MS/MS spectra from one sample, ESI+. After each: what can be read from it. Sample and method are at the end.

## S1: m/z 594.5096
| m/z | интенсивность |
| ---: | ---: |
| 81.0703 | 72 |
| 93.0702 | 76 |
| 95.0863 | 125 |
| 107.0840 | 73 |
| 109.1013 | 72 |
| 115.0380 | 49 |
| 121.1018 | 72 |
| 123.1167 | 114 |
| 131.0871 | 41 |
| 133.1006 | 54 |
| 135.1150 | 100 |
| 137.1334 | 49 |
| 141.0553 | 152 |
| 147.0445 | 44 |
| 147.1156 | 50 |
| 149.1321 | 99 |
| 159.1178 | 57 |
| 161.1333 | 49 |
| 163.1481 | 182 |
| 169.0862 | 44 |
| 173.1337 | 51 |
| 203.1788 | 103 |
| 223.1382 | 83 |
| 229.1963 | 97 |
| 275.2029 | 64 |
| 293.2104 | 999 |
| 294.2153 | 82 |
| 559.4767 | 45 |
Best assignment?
Ion formula probably C36H68NO5+. Retention 18.3 min.
Fragment ions: 81.0703 C6H9+ | 93.0702 C7H9+ | 109.1013 C8H13+ | 115.0380 C5H7O3+ | 147.0445 C9H7O2+ | 147.1156 C11H15+ | 163.1481 C12H19+ | 169.0862 C9H13O3+ | 203.1788 C15H23+ | 293.2104 C18H29O3+

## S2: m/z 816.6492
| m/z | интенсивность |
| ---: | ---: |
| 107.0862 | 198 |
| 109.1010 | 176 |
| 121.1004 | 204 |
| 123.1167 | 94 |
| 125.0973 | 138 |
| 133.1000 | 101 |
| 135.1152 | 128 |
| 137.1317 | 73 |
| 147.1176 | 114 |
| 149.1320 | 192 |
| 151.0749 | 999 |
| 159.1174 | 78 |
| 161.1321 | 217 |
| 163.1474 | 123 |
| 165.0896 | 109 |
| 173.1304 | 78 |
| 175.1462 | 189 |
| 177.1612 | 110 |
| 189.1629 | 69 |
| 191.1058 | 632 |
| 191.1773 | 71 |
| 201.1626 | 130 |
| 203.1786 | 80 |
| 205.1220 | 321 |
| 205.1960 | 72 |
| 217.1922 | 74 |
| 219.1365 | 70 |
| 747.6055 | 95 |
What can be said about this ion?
By mass alone: 163.1474 C12H19+, 137.1317 C10H17+, 109.1010 C8H13+. No formula scored well. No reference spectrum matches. Retention 18.4 min.

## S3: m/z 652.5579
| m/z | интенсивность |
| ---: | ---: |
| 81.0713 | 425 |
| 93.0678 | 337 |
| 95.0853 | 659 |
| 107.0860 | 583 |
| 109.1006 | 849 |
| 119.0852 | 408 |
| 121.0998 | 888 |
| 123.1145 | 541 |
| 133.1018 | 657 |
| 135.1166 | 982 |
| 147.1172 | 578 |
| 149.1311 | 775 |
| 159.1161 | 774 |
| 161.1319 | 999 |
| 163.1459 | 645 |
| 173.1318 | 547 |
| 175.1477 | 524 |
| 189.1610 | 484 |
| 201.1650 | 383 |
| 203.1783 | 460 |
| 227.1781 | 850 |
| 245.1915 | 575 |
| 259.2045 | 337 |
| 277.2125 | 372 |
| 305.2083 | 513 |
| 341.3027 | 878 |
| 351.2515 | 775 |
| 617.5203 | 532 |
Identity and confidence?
Precursor loses H2O + NH3 to 617.5203. By mass alone: 173.1318 C13H17+, 159.1161 C12H15+, 119.0852 C9H11+, 109.1006 C8H13+, 95.0853 C7H11+. No formula scored well. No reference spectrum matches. Retention 18.5 min.

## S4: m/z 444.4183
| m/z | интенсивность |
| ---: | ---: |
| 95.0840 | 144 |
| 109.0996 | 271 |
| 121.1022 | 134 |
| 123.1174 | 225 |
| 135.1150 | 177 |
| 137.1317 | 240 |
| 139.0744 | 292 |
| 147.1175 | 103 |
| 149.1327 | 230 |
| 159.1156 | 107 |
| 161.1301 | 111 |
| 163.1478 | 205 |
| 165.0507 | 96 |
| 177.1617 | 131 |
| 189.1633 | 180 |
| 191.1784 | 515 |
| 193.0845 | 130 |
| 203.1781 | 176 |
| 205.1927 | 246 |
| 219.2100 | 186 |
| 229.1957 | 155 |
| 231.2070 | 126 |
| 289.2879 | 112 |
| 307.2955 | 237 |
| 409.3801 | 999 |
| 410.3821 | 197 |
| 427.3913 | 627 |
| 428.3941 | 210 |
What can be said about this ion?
Ion C30H54NO+, likely [M+NH4]+ of C30H50O; structure open. Retention 18.2 min.

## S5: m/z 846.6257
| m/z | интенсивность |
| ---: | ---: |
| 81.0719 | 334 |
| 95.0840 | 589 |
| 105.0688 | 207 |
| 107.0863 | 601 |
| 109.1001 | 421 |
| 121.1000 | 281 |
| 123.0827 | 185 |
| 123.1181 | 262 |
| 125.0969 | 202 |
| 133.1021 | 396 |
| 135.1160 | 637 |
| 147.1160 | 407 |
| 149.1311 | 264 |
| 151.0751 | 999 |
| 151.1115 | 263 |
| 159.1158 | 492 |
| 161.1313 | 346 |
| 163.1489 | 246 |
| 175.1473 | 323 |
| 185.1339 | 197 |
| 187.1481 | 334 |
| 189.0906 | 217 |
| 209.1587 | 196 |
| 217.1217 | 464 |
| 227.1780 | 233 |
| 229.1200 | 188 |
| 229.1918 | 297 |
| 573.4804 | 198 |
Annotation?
By mass alone: 151.1115 C10H15O+, 147.1160 C11H15+. No formula scored well. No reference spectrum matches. Retention 18.2 min.

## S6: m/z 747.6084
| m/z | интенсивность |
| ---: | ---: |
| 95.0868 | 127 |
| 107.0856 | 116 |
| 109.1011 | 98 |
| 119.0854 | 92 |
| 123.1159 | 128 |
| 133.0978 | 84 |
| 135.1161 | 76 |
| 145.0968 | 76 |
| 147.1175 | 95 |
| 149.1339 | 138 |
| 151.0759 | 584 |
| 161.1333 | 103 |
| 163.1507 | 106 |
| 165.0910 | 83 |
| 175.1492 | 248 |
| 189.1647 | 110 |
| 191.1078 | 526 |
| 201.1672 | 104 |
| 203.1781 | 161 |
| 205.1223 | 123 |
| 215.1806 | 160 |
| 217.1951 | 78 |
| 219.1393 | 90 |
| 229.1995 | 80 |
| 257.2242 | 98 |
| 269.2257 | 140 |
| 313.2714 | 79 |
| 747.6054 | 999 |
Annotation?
By mass alone: 165.0910 C10H13O2+, 145.0968 C6H13N2O2+, 119.0854 C9H11+, 109.1011 C8H13+, 107.0856 C8H11+. No formula scored well. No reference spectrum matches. Retention 18.5 min.

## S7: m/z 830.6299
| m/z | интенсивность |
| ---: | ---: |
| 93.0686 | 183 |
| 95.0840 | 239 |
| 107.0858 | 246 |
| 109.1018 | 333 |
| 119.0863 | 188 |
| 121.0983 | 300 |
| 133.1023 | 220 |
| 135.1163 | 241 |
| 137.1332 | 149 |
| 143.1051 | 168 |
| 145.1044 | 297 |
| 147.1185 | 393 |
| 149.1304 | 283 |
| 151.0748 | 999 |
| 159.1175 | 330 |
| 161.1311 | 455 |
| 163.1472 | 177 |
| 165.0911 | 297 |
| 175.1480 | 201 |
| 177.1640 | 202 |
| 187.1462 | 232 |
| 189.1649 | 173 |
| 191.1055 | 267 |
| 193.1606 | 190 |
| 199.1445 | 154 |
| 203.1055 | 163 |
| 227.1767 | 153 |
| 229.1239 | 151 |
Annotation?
By mass alone: 165.0911 C10H13O2+, 163.1472 C12H19+, 107.0858 C8H11+. No formula scored well. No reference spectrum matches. Retention 18.2 min.

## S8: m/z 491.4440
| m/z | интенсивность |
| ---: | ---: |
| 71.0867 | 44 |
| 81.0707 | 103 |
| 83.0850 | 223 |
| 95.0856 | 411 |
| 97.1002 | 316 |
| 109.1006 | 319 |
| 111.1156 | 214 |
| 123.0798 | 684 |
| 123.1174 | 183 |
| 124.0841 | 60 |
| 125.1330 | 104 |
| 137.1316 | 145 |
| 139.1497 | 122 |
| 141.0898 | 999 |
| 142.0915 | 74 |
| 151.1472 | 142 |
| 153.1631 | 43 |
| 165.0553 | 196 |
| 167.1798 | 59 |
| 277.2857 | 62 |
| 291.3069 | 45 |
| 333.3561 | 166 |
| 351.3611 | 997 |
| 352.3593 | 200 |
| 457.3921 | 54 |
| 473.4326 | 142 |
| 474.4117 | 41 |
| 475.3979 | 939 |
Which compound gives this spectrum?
Precursor loses H2O to 473.4326. By mass alone: 151.1472 C11H19+, 137.1316 C10H17+, 109.1006 C8H13+, 95.0856 C7H11+, 83.0850 C6H11+. No formula scored well. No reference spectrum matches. Retention 18.5 min.

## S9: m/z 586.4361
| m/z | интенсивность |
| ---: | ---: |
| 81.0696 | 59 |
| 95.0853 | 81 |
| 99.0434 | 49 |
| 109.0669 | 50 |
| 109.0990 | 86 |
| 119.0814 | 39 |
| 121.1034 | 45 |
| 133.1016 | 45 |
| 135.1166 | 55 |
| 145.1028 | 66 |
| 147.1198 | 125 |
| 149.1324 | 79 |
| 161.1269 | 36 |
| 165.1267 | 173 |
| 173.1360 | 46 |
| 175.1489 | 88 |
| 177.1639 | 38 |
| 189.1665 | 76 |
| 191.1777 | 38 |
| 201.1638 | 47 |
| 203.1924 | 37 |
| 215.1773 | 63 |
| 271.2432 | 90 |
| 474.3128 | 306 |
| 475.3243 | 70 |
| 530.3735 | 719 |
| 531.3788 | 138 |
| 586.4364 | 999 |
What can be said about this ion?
Ion formula probably C38H56N3O2+. Confidence 0.60. Retention 18.3 min.
Fragment ions: 81.0696 C6H9+ | 95.0853 C7H11+ | 99.0434 C5H7O2+ | 119.0814 C4H11N2O2+ | 165.1267 C11H17O+ | 177.1639 C13H21+ | 201.1638 C15H21+ | 530.3735 C34H48N3O2+ loss of C4H8 | 586.4364 C38H56N3O2+ (precursor)

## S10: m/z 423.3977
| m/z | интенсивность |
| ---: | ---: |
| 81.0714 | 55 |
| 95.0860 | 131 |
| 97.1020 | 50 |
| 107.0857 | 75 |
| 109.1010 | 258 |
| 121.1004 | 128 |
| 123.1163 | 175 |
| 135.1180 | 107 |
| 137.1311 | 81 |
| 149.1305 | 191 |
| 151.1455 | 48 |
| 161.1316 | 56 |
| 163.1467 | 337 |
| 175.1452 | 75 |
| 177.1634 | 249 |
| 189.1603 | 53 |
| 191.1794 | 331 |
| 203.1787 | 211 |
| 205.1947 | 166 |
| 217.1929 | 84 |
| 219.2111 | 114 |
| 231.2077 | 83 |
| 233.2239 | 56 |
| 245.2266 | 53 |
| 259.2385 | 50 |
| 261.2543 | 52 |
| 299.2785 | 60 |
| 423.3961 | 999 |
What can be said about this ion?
Ion formula probably C31H51+. Confidence 0.80. Retention 18.5 min.
Fragment ions: 95.0860 C7H11+ | 107.0857 C8H11+ | 109.1010 C8H13+ | 177.1634 C13H21+ | 191.1794 C14H23+ | 203.1787 C15H23+ | 205.1947 C15H25+ | 219.2111 C16H27+ | 245.2266 C18H29+ | 423.3961 C31H51+ (precursor)

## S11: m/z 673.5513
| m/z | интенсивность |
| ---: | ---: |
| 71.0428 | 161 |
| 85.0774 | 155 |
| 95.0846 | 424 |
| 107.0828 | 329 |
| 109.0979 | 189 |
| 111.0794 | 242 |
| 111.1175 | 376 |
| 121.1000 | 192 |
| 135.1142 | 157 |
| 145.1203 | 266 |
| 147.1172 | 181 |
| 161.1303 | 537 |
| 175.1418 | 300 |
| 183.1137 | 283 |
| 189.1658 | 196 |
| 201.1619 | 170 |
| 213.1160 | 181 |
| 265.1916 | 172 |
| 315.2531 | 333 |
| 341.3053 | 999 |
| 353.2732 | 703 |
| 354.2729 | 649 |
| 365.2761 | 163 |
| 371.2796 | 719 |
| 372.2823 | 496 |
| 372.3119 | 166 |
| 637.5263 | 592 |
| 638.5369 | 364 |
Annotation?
Composition C41H73N2O5+; not identified further. Another ion of the same compound would help confirm this. Retention 18.2 min.

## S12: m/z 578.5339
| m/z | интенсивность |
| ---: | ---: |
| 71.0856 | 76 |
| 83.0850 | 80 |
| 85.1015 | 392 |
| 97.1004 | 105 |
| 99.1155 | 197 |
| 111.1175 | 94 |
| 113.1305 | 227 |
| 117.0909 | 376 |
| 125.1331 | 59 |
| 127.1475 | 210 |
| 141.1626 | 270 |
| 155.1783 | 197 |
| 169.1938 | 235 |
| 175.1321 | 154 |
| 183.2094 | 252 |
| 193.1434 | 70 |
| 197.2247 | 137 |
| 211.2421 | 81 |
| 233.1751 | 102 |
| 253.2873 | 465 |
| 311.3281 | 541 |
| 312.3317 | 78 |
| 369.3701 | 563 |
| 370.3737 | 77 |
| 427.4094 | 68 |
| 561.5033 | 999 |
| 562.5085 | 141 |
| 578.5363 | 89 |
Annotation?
By mass alone: 127.1475 C9H19+, 117.0909 C6H13O2+, 97.1004 C7H13+, 85.1015 C6H13+, 83.0850 C6H11+, 71.0856 C5H11+. No formula scored well. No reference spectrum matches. Retention 18.2 min.

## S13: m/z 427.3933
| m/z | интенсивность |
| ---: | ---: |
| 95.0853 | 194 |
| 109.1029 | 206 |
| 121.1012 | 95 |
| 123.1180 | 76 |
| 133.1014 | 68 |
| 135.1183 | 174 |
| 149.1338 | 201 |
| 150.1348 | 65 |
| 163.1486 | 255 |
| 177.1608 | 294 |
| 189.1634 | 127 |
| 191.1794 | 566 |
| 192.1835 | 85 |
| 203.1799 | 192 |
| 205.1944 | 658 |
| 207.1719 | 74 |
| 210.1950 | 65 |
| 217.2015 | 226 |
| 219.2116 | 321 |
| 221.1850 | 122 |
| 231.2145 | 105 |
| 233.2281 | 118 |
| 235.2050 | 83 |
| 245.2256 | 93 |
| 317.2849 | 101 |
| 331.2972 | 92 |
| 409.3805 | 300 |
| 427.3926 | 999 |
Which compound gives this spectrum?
Ion C30H51O+, likely [M+H]+ of C30H50O; structure open. A better scan would help confirm this. Confidence 0.83. Retention 18.3 min.
Fragment ions: 95.0853 C7H11+ | 163.1486 C12H19+ | 189.1634 C14H21+ | 191.1794 C14H23+ | 205.1944 C15H25+ | 235.2050 C16H27O+ | 245.2256 C18H29+ | 409.3805 C30H49+ loss of H2O | 427.3926 C30H51O+ (precursor)

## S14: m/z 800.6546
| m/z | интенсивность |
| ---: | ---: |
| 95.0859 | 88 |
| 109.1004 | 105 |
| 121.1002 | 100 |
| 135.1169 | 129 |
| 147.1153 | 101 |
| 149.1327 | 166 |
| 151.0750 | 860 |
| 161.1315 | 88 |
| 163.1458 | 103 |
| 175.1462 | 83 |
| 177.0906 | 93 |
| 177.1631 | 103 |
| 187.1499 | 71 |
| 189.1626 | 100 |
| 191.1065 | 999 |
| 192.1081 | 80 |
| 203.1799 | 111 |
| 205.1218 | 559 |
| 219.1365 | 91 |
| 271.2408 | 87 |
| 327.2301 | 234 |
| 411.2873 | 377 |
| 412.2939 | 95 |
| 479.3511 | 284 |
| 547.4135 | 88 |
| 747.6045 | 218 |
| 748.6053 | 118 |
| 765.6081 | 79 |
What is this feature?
Ion C53H86NO4+, likely [M+NH4]+ of C53H82O4; structure open. Confidence 0.78. Retention 18.5 min.
Fragment ions: 95.0859 C7H11+ | 109.1004 C8H13+ | 151.0750 C9H11O2+ | 177.0906 C11H13O2+ | 177.1631 C13H21+ | 189.1626 C14H21+ | 191.1065 C12H15O2+ | 203.1799 C15H23+ | 205.1218 C13H17O2+ | 219.1365 C14H19O2+ | 271.2408 C20H31+ | 327.2301 C22H31O2+ | 411.2873 C27H39O3+ | 479.3511 C32H47O3+ | 547.4135 C37H55O3+ | 747.6045 C53H79O2+ loss of 2 H2O + NH3

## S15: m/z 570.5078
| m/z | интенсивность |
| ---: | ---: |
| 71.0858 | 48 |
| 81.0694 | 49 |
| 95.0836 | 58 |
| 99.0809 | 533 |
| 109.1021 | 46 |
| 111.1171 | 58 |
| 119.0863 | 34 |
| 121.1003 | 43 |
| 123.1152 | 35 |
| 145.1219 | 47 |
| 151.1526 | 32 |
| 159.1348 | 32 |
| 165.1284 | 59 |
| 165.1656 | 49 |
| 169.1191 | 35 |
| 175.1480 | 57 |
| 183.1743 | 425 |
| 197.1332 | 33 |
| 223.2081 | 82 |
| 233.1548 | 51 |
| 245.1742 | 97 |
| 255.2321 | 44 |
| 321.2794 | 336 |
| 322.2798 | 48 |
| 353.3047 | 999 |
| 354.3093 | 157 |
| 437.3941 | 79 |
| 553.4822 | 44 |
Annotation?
Ion formula probably C34H68NO5+. Retention 18.3 min.
Fragment ions: 71.0858 C5H11+ | 81.0694 C6H9+ | 99.0809 C6H11O+ | 111.1171 C8H15+ | 145.1219 C8H17O2+ | 175.1480 C13H19+ | 183.1743 C12H23O+ | 245.1742 C13H25O4+ | 255.2321 C16H31O2+ | 353.3047 C22H41O3+ | 553.4822 C34H65O5+ loss of NH3

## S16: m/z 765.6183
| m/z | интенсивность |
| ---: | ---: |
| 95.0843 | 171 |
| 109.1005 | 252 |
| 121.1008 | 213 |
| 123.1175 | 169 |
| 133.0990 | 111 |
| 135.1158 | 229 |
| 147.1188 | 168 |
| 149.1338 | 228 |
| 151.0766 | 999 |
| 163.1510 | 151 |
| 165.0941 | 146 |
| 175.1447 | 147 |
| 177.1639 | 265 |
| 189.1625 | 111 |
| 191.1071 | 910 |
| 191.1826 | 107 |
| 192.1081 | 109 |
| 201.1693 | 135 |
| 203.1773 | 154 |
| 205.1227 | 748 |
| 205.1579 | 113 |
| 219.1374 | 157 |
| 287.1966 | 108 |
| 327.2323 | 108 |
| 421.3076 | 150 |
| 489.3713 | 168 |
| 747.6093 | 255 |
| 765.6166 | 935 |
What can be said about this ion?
By mass alone: 109.1005 C8H13+. No formula scored well. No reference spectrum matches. Retention 18.4 min.

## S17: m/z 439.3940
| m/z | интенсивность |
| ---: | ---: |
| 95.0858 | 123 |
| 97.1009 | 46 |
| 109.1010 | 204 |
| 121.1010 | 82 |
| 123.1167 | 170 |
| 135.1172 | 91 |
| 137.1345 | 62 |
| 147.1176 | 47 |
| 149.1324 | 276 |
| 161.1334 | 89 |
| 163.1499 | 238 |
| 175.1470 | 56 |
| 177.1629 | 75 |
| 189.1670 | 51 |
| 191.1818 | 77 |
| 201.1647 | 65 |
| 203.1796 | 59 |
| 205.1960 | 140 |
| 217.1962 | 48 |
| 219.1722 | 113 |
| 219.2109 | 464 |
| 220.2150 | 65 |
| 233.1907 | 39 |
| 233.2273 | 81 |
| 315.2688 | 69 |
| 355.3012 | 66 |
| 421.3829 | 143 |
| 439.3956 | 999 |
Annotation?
Precursor loses H2O to 421.3829. By mass alone: 109.1010 C8H13+, 97.1009 C7H13+, 95.0858 C7H11+. No formula scored well. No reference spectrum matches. Retention 18.4 min.

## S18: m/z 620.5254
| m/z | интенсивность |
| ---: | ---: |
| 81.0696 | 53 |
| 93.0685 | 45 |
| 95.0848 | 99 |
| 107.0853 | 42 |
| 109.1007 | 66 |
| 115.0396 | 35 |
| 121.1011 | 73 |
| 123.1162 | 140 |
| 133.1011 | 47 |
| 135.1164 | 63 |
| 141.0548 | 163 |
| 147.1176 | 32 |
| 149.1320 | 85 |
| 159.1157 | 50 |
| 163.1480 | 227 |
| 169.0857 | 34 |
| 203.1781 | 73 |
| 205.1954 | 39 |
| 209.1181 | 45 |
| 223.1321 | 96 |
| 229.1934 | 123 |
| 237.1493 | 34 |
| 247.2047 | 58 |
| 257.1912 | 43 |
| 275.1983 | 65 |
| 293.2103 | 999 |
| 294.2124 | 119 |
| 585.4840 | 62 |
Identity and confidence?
Ion formula probably C38H70NO5+. Retention 18.5 min.
Fragment ions: 81.0696 C6H9+ | 95.0848 C7H11+ | 107.0853 C8H11+ | 109.1007 C8H13+ | 141.0548 C7H9O3+ | 159.1157 C12H15+ | 163.1480 C12H19+ | 203.1781 C15H23+ | 223.1321 C13H19O3+ | 247.2047 C17H27O+ | 293.2103 C18H29O3+ | 585.4840 C38H65O4+ loss of H2O + NH3

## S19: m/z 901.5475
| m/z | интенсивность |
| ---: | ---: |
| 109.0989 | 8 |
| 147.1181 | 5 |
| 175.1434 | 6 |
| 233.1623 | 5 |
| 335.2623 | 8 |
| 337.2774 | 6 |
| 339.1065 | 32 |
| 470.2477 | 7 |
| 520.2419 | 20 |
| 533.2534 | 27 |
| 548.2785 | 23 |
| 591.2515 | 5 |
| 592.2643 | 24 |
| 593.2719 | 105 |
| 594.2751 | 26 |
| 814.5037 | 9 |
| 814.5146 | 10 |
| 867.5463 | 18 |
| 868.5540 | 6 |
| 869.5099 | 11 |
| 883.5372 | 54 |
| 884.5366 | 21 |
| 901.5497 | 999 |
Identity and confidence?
Ion formula probably C55H73N4O7+. A better scan would help confirm this. Retention 18.3 min.

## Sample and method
Source: Euphorbia hirta
Instrument: Maxis II q-TOF
Preparation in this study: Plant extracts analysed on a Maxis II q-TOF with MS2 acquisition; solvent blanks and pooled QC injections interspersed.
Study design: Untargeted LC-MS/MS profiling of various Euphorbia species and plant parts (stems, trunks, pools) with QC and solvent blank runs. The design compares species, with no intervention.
Dataset: Various plant parts
